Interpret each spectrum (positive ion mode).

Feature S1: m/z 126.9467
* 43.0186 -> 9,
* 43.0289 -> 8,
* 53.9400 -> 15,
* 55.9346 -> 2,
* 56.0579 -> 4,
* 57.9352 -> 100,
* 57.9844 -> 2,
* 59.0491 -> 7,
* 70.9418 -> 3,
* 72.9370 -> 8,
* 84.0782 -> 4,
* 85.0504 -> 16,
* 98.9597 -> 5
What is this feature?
Likely inorganic or metal-containing ion.

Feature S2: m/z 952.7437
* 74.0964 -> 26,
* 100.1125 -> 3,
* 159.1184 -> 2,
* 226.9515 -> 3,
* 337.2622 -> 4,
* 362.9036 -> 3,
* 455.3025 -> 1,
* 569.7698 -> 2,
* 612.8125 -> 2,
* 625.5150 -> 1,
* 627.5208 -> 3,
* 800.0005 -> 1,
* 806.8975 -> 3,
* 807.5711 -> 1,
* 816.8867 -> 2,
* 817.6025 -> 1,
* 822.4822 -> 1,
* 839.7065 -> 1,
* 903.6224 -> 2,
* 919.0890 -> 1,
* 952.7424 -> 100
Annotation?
Low-mass fragments fit 100.1125 C6H14N+, 74.0964 C4H12N+.

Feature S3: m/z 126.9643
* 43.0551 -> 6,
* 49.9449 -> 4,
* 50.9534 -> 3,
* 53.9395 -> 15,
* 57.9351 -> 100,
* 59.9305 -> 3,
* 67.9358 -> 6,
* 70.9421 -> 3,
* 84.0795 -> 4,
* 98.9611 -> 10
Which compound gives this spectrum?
Likely inorganic or metal-containing ion.

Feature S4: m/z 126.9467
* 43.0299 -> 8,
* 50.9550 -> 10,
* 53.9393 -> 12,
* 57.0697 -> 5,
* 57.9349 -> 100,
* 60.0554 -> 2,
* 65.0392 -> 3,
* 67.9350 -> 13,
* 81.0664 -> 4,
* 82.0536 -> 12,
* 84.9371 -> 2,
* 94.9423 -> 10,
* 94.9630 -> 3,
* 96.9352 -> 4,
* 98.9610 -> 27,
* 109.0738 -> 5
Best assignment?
Likely inorganic or metal-containing ion.

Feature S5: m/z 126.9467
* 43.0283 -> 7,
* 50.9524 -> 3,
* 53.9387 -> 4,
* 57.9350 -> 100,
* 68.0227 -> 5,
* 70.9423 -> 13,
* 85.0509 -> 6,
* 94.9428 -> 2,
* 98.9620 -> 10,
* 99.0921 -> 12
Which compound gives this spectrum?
Likely inorganic or metal-containing ion.

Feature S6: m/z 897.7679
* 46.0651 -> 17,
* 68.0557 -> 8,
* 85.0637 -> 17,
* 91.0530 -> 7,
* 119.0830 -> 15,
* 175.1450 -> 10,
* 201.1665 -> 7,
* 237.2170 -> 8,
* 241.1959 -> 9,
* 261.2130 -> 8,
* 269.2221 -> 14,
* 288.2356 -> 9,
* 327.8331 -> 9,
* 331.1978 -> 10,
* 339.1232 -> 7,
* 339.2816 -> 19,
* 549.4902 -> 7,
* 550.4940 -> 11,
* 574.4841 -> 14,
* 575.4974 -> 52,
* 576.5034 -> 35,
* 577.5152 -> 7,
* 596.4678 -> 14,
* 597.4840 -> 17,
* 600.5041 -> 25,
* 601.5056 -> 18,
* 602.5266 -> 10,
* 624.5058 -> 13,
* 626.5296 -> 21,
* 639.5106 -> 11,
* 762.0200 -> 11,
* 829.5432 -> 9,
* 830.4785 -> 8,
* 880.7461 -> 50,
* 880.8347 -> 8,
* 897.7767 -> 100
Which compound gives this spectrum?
Low-mass fragments fit 46.0651 C2H8N+.

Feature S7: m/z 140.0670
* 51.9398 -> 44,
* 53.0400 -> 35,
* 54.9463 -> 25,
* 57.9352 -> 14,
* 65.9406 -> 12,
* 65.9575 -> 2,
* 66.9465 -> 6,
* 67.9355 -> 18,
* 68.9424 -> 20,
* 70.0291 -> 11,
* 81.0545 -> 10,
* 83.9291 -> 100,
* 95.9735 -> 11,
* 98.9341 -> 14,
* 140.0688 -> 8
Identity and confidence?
Likely inorganic or metal-containing ion.

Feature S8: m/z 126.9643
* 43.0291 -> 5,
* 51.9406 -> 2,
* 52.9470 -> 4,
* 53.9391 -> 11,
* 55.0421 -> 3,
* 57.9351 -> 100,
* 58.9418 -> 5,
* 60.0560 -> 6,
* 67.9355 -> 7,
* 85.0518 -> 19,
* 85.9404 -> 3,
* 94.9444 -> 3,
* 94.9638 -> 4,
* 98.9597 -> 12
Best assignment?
Likely inorganic or metal-containing ion.

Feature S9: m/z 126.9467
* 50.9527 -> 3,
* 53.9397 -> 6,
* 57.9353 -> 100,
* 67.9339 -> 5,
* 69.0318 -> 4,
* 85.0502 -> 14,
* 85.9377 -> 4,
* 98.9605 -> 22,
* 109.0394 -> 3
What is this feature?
Likely inorganic or metal-containing ion.

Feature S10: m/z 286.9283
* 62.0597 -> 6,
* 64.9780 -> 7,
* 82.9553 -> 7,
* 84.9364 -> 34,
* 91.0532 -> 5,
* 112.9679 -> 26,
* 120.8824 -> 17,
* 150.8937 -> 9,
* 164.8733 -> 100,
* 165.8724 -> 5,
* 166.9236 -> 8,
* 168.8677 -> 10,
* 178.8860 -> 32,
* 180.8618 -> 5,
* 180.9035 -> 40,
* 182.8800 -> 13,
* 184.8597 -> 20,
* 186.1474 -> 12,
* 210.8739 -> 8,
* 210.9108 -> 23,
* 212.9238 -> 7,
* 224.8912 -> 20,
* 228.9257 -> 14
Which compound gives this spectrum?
Likely inorganic or metal-containing ion.

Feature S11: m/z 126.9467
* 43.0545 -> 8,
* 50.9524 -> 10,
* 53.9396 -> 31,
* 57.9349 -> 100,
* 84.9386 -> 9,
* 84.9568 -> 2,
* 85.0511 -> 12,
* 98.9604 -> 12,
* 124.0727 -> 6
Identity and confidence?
Likely inorganic or metal-containing ion.

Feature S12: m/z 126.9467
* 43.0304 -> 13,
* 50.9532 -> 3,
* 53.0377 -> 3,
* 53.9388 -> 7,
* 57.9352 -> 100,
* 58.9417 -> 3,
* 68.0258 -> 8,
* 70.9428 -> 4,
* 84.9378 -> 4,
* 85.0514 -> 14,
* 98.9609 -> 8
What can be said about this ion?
Likely inorganic or metal-containing ion.

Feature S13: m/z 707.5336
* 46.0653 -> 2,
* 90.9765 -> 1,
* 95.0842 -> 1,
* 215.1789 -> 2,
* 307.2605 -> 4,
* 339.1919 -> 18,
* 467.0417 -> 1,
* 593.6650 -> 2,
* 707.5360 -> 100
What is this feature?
Low-mass fragments fit 46.0653 C2H8N+. Tentative formulas, best first: C37H76N2O8P+ (78% of fragment height).

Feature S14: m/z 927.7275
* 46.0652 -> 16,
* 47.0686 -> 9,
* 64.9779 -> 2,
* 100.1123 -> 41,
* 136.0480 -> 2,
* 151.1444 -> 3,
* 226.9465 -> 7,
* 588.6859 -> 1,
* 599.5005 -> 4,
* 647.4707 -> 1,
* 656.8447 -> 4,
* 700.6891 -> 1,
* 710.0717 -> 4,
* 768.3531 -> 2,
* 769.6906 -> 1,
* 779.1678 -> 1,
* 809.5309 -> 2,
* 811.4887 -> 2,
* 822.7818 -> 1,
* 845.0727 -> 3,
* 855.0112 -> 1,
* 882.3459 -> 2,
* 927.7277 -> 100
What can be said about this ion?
Low-mass fragments fit 100.1123 C6H14N+, 46.0652 C2H8N+.

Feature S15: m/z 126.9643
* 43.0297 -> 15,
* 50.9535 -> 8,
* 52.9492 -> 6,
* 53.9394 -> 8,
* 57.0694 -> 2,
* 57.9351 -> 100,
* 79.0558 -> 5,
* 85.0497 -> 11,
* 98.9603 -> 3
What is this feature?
Likely inorganic or metal-containing ion.

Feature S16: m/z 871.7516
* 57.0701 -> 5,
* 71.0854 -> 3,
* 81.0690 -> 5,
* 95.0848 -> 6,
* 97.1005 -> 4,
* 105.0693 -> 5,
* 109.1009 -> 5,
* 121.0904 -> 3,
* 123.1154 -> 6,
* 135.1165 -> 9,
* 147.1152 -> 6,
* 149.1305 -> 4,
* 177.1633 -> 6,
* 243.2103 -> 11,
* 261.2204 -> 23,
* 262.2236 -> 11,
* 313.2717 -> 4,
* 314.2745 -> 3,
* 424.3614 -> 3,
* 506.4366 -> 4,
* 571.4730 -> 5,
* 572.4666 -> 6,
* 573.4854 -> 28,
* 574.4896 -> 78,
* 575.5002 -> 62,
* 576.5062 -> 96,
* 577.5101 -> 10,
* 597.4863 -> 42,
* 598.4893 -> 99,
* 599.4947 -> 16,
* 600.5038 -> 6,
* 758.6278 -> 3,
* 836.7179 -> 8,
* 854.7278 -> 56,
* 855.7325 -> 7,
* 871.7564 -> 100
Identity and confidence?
Neutral losses: NH3 to 854.7278. Low-mass fragments fit 135.1165 C10H15+, 57.0701 C4H9+. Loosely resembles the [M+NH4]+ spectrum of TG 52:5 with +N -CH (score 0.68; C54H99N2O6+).

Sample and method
Source: Homo sapiens
Mass spectrometer: 6545 Q-TOF LC/MS
Title: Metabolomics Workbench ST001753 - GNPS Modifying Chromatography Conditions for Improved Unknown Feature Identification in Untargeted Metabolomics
